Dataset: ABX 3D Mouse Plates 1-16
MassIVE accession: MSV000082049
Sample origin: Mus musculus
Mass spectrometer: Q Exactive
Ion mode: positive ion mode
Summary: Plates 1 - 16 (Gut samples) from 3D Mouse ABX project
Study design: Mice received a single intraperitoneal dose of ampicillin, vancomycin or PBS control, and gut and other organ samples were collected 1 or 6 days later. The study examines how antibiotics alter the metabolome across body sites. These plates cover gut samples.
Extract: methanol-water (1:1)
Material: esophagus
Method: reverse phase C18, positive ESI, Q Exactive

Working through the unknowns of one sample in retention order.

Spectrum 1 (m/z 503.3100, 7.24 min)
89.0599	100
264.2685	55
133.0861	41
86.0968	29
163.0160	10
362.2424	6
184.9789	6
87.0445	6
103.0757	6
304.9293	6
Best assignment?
Candidate ion formulas, none certain: C21H48N2O9P+, score 0.54. Under C21H48N2O9P+: fragment formulas: 264.2685 C18H34N+, 163.0160 C5H8O4P+, 133.0861 C6H13O3+, 103.0757 C5H11O2+, 89.0599 C4H9O2+, 87.0445 C4H7O2+, 86.0968 C5H12N+. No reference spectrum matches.

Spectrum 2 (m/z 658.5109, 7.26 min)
89.0599	100	C4H9O2+
133.0861	68	C6H13O3+
177.1123	17	C8H17O4+
87.0445	8	C4H7O2+
459.2800	6	C20H43O11+ (C13H29N lost)
Identity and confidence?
C33H72NO11+; most likely C33H68O11 as [M+NH4]+. No structure assigned. Likely class: Organooxygen compounds. (p = 0.78).
Ranked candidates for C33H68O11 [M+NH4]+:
  C13-Alcohol-10-ethoxylate, CCCCCCCCCCCCCOCCOCCOCCOCCOCCOCCOCCOCCOCCOCCO 0.23
  CCCCCCCCCCCC(C)OCCOCCOCCOCCOCCOCCOCCOCCOCCOCCO 0.20
  CC(C)CCCCCCCCCCOCCOCCOCCOCCOCCOCCOCCOCCOCCOCCO 0.05
  something else 0.52

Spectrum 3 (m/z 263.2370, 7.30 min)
81.0702	100	C6H9+ (C12H22O lost)
263.2370	97	C18H31O+ precursor
95.0857	93	C7H11+ (C11H20O lost)
67.0547	78	C5H7+ (C13H24O lost)
109.1013	47	C8H13+ (C10H18O lost)
93.0701	29	C7H9+ (C11H22O lost)
123.1171	26	C9H15+ (C9H16O lost)
69.0701	24	C5H9+ (C13H22O lost)
245.2265	23	C18H29+ (H2O lost)
83.0858	19	C6H11+ (C12H20O lost)
Identity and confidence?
The ion is C18H31O+. Likely class: Fatty Acyls. (p = 1.00)

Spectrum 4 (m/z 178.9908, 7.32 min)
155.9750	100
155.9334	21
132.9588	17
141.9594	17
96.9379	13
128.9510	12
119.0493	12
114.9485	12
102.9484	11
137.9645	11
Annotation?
Reads as inorganic or metal-containing ion. (p = 0.80)

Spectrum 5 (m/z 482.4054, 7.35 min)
89.0599	100
133.0861	59
283.1754	37	C12H27O7+ (C13H29N lost)
177.1128	18
341.3054	2
87.0443	2
57.0705	2
Annotation?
C25H56NO7+; most likely C25H52O7 as [M+NH4]+. No structure assigned. Likely class: Organooxygen compounds. (p = 0.89).
Ranked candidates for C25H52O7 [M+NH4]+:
  CCCCCCCCCCCCCOCCOCCOCCOCCOCCOCCO 0.27
  CCCCCCCCCCCC(C)OCCOCCOCCOCCOCCOCCO (in silico) 0.08
  something else 0.65

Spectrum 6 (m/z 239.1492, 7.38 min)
89.0599	100	C4H9O2+ from *CCOCCO
133.0862	34	C6H13O3+ from *CCOCCOCCO
192.9120	19
210.9225	17
206.8904	5
57.0705	4	C4H9+ (C6H14O6 lost)
84.9597	4
239.1497	4	C10H23O6+ precursor
177.1130	4	C8H17O4+ from *CCOCCOCCOCCO
156.1061	4
Annotation?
[M+H]+ of C10H22O6, probably pentaethylene glycol, OCCOCCOCCOCCOCCO. Likely class: Organooxygen compounds. (p = 0.85).
Ranked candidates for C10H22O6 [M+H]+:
  pentaethylene glycol, OCCOCCOCCOCCOCCO 0.85
  something else 0.15

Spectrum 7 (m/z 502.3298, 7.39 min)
264.2691	100	C18H34N+
86.0968	33	C5H12N+
502.3305	27	C26H49NO6P+ precursor
382.1702	6
81.0702	5	C6H9+
432.9949	5
163.0155	5	C5H8O4P+
207.0465	5
177.8497	4
83.8952	4
Best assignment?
Tentative composition C26H49NO6P+. This ion alone may not settle the call. (p = 0.77)

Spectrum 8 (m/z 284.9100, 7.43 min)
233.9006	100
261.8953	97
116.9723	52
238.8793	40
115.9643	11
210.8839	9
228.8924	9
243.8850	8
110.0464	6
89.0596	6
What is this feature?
Reads as inorganic or metal-containing ion. (p = 0.80)

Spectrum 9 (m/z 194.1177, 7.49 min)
194.1178	100	C11H16NO2+ precursor
135.0443	67	C8H7O2+ (C3H9N lost)
58.0657	21	C3H8N+ (C8H8O2 lost)
148.9776	4
107.0489	2
136.0477	2
188.9248	2
89.0597	2
Annotation?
[M]+ of C11H16NO2; best candidate, uncertain: (4-carboxyphenyl)methyl-trimethylazanium, C[N+](C)(C)Cc1ccc(C(=O)O)cc1. (p = 0.57).
Ranked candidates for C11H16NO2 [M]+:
  (4-carboxyphenyl)methyl-trimethylazanium, C[N+](C)(C)Cc1ccc(C(=O)O)cc1 0.57
  (3-carboxyphenyl)methyl-trimethylazanium, C[N+](C)(C)Cc1cccc(C(=O)O)c1 0.06
  something else 0.37

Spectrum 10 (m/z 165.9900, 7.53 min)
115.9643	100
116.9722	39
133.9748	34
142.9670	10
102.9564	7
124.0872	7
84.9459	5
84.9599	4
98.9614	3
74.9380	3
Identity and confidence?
Reads as inorganic or metal-containing ion. (p = 0.80)

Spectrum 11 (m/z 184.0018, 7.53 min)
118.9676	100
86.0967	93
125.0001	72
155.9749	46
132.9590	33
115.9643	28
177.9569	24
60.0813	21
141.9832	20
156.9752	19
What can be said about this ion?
Reads as inorganic or metal-containing ion. (p = 0.80)

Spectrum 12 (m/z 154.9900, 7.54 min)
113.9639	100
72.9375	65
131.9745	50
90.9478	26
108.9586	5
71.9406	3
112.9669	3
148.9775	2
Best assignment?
Reads as inorganic or metal-containing ion. (p = 0.80)

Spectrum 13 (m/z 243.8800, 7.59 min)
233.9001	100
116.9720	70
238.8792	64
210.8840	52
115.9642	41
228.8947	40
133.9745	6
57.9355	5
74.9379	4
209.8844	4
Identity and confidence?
Reads as inorganic or metal-containing ion. (p = 0.80)

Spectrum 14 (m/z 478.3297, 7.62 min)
86.0966	100	C5H12N+
478.3302	79	C24H49NO6P+ precursor
163.0159	32	C5H8O4P+
124.9998	23	C2H6O4P+
419.2571	18	C21H40O6P+ (C3H9N lost)
57.0704	12	C4H9+
184.0738	10	C5H15NO4P+
95.0860	6	C7H11+
71.0732	6
181.0259	5	C5H10O5P+
Best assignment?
Likely the lipid LPC 16:0 (C24H50NO7P, [M+H-H2O]+). (p = 0.73)

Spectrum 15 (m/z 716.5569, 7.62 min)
89.0599	100	C4H9O2+
133.0860	55	C6H13O3+
177.1125	14	C8H17O4+
184.0733	7
95.0856	7	C7H11+
575.5052	5
67.0548	3
92.0540	3
71.0857	3
177.9788	3
Best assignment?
Tentatively CCCCCCCCCCCCCCOCCOCCOCCOCCOCCOCCOCCOCCOCCOCCOCCO or a related isomer (C36H74O12, [M+NH4]+). Likely class: Organooxygen compounds. (p = 0.61).
Ranked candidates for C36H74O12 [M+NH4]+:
  CCCCCCCCCCCCCCOCCOCCOCCOCCOCCOCCOCCOCCOCCOCCOCCO 0.61
  something else 0.39

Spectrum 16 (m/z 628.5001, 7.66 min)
89.0599	100	C4H9O2+
133.0861	59	C6H13O3+
177.1122	15	C8H17O4+
415.2550	13	C18H39O10+
87.0444	4
57.0704	3
426.7819	2
355.7055	2
Best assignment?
Tentatively CCCCCCCCCCCCCCOCCOCCOCCOCCOCCOCCOCCOCCOCCO or a related isomer (C32H66O10, [M+NH4]+). Likely class: Organooxygen compounds. (p = 0.66).
Ranked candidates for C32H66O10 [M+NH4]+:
  CCCCCCCCCCCCCCOCCOCCOCCOCCOCCOCCOCCOCCOCCO 0.66
  something else 0.34

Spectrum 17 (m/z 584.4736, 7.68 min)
89.0599	100	C4H9O2+
133.0861	62	C6H13O3+
371.2293	18	C16H35O9+
177.1128	16	C8H17O4+
87.0444	3
107.0701	3
104.1070	3
86.0970	2
236.0565	2
117.8960	2
Which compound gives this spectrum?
Tentatively CCCCCCCCCCCCCCOCCOCCOCCOCCOCCOCCOCCOCCO or a related isomer (C30H62O9, [M+NH4]+). Likely class: Organooxygen compounds. (p = 0.60).
Ranked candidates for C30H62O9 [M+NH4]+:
  CCCCCCCCCCCCCCOCCOCCOCCOCCOCCOCCOCCOCCO 0.60
  something else 0.40

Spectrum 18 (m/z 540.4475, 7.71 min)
89.0599	100
133.0862	73
327.2017	25	C14H31O8+
177.1129	13
239.1506	2
57.0704	2
What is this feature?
Tentatively CCCCCCCCCCCCCCOCCOCCOCCOCCOCCOCCOCCO or a related isomer (C28H58O8, [M+NH4]+). Likely class: Organooxygen compounds. (p = 0.60).
Ranked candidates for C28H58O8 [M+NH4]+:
  CCCCCCCCCCCCCCOCCOCCOCCOCCOCCOCCOCCO 0.60
  something else 0.40

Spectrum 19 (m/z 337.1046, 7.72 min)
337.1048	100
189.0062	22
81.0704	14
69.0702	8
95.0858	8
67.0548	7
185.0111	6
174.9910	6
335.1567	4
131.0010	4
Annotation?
Tentative composition C18H18NaO5+. This scan alone may not settle the call.

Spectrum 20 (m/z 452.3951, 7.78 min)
89.0599	100
239.1492	68	C10H23O6+
133.0861	56
177.1125	8
424.8393	4
73.0717	4
251.0348	4
250.7579	4
111.8434	4
Best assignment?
Likely CCCCCCCCCCCCCCOCCOCCOCCOCCOCCO or a close isomer (C24H50O6, [M+NH4]+). Likely class: Organooxygen compounds. (p = 0.74).
Ranked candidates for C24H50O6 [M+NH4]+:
  CCCCCCCCCCCCCCOCCOCCOCCOCCOCCO 0.74
  something else 0.26

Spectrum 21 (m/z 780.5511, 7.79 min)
146.9821	100	C2H5NaO4P+
86.0967	47	C5H12N+
57.0704	20	C4H9+
71.0859	19	C5H11+
597.4848	18
184.0738	16
85.1016	15	C6H13+
81.0702	10	C6H9+
95.0857	10	C7H11+
57.0341	7	C3H5O+
Which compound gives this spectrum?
C42H80NNaO8P+; most likely C42H80NO8P as [M+Na]+. No structure assigned. Likely class: Glycerophospholipids. (p = 0.88)

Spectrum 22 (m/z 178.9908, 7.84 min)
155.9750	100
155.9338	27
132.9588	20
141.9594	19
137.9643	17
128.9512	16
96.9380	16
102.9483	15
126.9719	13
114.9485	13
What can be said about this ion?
Reads as inorganic or metal-containing ion. (p = 0.80)

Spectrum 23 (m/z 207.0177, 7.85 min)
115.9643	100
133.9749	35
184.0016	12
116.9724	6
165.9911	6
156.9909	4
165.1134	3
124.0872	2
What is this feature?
Reads as inorganic or metal-containing ion. This scan alone may not settle the call. (p = 0.78)

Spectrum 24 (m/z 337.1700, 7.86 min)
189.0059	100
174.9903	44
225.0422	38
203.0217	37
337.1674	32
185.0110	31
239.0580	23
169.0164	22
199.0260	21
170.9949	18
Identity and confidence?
Reads as nickel adduct ion (NiC15H35O2S+). (p = 0.66)

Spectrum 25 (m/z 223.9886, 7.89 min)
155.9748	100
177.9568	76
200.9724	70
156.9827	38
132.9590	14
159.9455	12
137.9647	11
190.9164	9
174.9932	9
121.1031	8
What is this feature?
Reads as inorganic or metal-containing ion. (p = 0.80)

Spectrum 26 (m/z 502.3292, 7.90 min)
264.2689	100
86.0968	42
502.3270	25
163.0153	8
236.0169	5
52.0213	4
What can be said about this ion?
Fragments with one fitting formula: 86.0968 C5H12N+. Commonly read as 86.0968 (leucine or isoleucine immonium), though other structures fit. Candidate ion formulas, none certain: C24H50NNaO6P+, score 0.25. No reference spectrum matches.

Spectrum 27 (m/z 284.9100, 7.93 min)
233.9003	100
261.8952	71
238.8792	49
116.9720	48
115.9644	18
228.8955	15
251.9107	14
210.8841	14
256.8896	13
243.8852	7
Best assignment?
Reads as inorganic or metal-containing ion. (p = 0.80)

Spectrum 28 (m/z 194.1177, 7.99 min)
194.1179	100	C11H16NO2+ precursor
135.0444	69	C8H7O2+ (C3H9N lost)
58.0657	20	C3H8N+ (C8H8O2 lost)
107.0492	2
What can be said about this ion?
[M]+ of C11H16NO2; best candidate, uncertain: (4-carboxyphenyl)methyl-trimethylazanium, C[N+](C)(C)Cc1ccc(C(=O)O)cc1. (p = 0.58).
Ranked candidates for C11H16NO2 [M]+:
  (4-carboxyphenyl)methyl-trimethylazanium, C[N+](C)(C)Cc1ccc(C(=O)O)cc1 0.58
  (3-carboxyphenyl)methyl-trimethylazanium, C[N+](C)(C)Cc1cccc(C(=O)O)c1 0.06
  something else 0.36

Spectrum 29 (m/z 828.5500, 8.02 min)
184.0737	100	C5H15NO4P+
86.0966	31	C5H12N+
146.9818	16
441.2710	5
431.0864	4
223.9665	4
347.8770	4
173.0921	4
57.0705	3
Identity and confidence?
Likely the lipid PC 40:9 (C48H78NO8P, [M+H]+). (p = 0.85)

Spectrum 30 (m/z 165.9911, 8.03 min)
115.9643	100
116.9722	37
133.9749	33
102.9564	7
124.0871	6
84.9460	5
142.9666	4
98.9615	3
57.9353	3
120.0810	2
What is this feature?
Reads as inorganic or metal-containing ion. (p = 0.80)
